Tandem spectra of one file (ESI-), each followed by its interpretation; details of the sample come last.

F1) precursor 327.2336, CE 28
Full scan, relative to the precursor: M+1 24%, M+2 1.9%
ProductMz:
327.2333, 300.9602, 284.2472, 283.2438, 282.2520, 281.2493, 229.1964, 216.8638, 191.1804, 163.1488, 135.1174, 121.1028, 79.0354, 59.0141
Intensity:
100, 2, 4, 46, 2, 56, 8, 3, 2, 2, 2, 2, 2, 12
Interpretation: Ion formula C22H31O2-; adduct and structure open. Likely class: Fatty Acyls. Estimated probability 0.99. It comes off at 893 s.
Peaks: 327.2333 = C22H31O2- precursor; 283.2438 = C21H31- (CO2 lost); 229.1964 = C17H25- (C5H6O2 lost); 135.1174 = C10H15-; 59.0141 = C2H3O2-

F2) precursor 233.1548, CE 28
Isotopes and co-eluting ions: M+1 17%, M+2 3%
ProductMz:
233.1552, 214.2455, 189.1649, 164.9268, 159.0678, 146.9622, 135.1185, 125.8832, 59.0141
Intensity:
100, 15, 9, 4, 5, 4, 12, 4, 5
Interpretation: Ion formula probably C15H21O2-. It comes off at 893 s.

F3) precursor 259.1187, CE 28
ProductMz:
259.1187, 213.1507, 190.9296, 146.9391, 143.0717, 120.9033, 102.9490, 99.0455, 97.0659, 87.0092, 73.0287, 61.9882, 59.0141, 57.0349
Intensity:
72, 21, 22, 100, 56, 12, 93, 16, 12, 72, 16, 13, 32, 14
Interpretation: Ion formula C12H19O6-; adduct and structure open. Another ion of the same compound would help confirm this. The spectrum may be mixed. It comes off at 893 s.

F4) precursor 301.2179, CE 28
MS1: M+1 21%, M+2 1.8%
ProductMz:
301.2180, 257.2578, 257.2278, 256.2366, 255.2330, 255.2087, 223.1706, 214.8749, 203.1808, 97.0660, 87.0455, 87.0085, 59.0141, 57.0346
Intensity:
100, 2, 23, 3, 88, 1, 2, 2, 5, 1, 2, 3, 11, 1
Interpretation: Ion formula C20H29O2-; adduct and structure open. It comes off at 894 s.

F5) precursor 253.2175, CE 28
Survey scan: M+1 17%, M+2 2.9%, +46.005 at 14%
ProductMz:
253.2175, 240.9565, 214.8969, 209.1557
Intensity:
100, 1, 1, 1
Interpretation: Ion C16H29O2-, likely [M-H]- of C16H30O2; structure open. It comes off at 895 s.

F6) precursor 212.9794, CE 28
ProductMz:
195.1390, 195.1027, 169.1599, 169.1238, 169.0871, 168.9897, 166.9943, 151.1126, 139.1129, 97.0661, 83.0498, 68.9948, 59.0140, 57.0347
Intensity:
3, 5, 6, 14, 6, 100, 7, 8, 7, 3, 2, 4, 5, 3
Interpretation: Tentatively PFBA, O=C(O)C(F)(F)C(F)(F)C(F)(F)F (C4HF7O2, [M-H]-). Likely class: Alkyl halides. Estimated probability 0.56. The spectrum may be mixed. It comes off at 897 s.
Candidates for C4HF7O2 [M-H]-, with the chance of each: PFBA, O=C(O)C(F)(F)C(F)(F)C(F)(F)F, p=56%; something else, p=44%
Peaks: 168.9897 = C3F7- (CO2 lost)

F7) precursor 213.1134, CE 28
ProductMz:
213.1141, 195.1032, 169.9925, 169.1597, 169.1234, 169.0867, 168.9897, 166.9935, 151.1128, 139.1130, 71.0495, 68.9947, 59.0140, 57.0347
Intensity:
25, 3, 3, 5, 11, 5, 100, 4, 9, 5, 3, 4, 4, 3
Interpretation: Ion formula C11H17O4-; adduct and structure open. A better scan would help confirm this. The spectrum may be mixed. It comes off at 897 s.

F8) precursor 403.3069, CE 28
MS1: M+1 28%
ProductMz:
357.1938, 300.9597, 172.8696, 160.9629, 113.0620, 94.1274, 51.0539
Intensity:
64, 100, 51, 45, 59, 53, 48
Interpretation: Ion formula probably C22H43O6-. Some main peaks are unassigned, so the spectrum may be mixed. It comes off at 897 s.

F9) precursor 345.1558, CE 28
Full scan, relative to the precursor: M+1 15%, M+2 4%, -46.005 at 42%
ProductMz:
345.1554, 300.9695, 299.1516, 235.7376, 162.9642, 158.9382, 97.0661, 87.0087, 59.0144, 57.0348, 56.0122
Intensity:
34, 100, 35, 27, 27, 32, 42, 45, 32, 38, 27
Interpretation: Ion formula probably C16H25O8-. It comes off at 900 s.

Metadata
Sample origin: Mus musculus
Acquired on: Thermo Q Exactive HF hybrid Orbitrap
Preparation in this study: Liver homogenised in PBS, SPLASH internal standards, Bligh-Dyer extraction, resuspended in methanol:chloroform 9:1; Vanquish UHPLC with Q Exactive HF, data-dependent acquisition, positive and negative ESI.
Study design: Lipidomics of liver from wild-type and Cyp2c44 knockout mice on standard chow, testing whether loss of the epoxygenase changes hepatic lipid and fatty acid levels. Liver homogenates were analysed in positive and negative ionisation modes.
Sample: medium: standard chow diet; material: liver
Title: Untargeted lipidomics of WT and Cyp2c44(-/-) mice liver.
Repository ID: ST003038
